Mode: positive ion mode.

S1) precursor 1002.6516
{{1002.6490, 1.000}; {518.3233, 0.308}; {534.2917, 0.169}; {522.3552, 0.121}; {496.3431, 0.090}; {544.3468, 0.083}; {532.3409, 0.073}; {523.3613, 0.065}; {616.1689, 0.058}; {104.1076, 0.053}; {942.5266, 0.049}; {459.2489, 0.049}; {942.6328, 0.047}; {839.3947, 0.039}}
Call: Neutral losses: C2H4O2 to 942.6328. Low-mass fragments fit 104.1076 C5H14NO+. Commonly read as 104.1076 (choline), though other structures fit. Formula: undetermined. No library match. tR 102 s.

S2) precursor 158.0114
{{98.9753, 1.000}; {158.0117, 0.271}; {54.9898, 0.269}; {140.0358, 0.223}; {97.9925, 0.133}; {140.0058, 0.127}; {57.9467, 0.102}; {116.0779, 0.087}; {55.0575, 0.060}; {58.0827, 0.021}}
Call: Reads as inorganic or metal-containing ion. tR 205 s.

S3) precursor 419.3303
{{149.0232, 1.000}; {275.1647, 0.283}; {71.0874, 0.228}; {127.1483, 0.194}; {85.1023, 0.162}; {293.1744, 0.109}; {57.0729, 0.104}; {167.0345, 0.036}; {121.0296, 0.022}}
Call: Low-mass fragments fit 127.1483 C9H19+, 85.1023 C6H13+. Candidate ion formulas, none certain: C23H48O4P+ (53% of fragment height). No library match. tR 288 s.

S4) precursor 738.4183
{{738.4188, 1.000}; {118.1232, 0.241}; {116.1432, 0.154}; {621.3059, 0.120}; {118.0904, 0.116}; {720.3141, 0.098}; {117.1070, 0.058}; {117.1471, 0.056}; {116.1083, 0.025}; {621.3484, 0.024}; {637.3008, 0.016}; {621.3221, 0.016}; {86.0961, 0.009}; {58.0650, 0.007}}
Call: Low-mass fragments fit 118.1232 C6H16NO+, 116.1432 C7H18N+. Formula: undetermined. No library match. tR 281 s.

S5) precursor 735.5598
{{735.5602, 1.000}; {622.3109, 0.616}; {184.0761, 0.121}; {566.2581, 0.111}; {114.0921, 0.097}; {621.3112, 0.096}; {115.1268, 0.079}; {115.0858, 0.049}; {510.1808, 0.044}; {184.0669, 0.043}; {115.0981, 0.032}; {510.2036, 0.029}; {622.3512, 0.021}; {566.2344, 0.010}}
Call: Low-mass fragments fit 115.0858 C5H11N2O+, 114.0921 C6H12NO+. Formula: undetermined. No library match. tR 276 s.

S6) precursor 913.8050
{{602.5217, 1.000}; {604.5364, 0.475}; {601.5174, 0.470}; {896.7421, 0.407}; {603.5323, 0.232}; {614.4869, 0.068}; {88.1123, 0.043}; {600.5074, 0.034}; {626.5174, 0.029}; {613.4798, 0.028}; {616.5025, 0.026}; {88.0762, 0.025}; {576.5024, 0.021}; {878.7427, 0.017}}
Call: Best ion formula, uncertain: C58H106NO6+. The selected precursor is its M+1 isotope peak. tR 585 s.

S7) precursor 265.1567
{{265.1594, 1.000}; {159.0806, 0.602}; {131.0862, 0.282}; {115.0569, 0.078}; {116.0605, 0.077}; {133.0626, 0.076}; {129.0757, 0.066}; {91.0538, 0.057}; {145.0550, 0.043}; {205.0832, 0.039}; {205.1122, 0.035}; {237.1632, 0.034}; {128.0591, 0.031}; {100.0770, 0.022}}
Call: Low-mass fragments fit 131.0862 C10H11+, 91.0538 C7H7+. Candidate ion formulas, none certain: C14H21N2O3+ (44% of fragment height); C17H22NaO+ (55% of fragment height). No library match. tR 95 s.

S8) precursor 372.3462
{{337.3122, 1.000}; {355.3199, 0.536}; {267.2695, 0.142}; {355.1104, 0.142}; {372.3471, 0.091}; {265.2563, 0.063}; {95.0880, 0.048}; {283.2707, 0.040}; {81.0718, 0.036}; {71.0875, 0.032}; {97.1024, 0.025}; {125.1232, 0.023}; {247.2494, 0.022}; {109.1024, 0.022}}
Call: Neutral losses: NH3 to 355.3199. Candidate ion formulas, none certain: C22H46NO3+ (48% of fragment height). Assuming C22H46NO3+: assigned ions: 355.3199 C22H43O3+, 337.3122 C22H41O2+, 267.2695 C18H35O+. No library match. tR 277 s.

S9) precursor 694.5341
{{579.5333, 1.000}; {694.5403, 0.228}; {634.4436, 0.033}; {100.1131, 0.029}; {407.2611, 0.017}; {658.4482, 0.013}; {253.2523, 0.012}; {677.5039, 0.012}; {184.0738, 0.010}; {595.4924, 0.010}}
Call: Ion formula C37H77NO8P+; adduct and structure open. tR 174 s.

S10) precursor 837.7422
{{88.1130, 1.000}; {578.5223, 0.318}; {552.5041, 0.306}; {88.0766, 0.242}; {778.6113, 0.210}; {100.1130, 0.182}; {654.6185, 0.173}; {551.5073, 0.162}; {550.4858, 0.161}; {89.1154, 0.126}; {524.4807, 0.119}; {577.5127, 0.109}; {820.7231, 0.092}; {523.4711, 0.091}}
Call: Low-mass fragments fit 100.1130 C6H14N+, 88.1130 C5H14N+, 88.0766 C4H10NO+. Formula: undetermined. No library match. tR 587 s.

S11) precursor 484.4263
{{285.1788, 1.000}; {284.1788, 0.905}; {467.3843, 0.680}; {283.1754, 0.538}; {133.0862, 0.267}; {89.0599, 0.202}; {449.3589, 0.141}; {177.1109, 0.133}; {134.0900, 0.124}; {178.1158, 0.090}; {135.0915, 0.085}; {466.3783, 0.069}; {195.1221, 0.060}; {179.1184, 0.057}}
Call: Low-mass fragments fit 135.0915 C8H11N2+, 89.0599 C4H9O2+. Commonly read as 89.0599 (polyethylene glycol unit), though other structures fit. Formula: undetermined. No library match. tR 120 s.

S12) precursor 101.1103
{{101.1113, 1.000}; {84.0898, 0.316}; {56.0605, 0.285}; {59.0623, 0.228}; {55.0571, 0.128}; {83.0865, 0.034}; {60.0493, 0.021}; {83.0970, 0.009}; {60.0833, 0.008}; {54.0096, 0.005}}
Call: Neutral losses: C3H6 to 59.0623. Formula: undetermined. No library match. tR 517 s.

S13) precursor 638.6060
{{603.5317, 1.000}; {339.2880, 0.834} "C21H39O3+"; {620.5984, 0.498} "C40H78NO3+ (loss of H2O)"; {602.5908, 0.130} "C40H76NO2+ (loss of 2 H2O)"; {593.5936, 0.111}; {341.3061, 0.105} "C21H41O3+"; {621.3121, 0.098}; {236.2377, 0.091} "C16H30N+"; {621.5427, 0.079}; {264.2665, 0.076}; {590.5914, 0.067} "C39H76NO2+ (loss of CH4O2)"; {337.2746, 0.046} "C21H37O3+"; {224.2376, 0.033}; {311.2702, 0.030}}
Call: Best ion formula, uncertain: C40H80NO4+. tR 490 s.

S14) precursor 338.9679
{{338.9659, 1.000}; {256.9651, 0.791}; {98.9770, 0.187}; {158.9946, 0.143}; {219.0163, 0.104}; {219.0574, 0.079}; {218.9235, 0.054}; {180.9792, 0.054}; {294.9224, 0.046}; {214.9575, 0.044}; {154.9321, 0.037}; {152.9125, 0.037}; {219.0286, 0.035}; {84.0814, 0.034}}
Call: Reads as inorganic or metal-containing ion. A better scan would help confirm this. tR 12 s.

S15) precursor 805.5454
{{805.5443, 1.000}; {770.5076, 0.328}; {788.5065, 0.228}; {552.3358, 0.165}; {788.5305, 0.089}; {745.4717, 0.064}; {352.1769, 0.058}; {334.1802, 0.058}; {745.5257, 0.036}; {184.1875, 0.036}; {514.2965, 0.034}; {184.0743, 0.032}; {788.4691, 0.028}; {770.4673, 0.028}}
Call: Neutral losses: H2O + NH3 to 770.5076, C2H4O2 to 745.5257. Formula: undetermined. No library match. tR 297 s.

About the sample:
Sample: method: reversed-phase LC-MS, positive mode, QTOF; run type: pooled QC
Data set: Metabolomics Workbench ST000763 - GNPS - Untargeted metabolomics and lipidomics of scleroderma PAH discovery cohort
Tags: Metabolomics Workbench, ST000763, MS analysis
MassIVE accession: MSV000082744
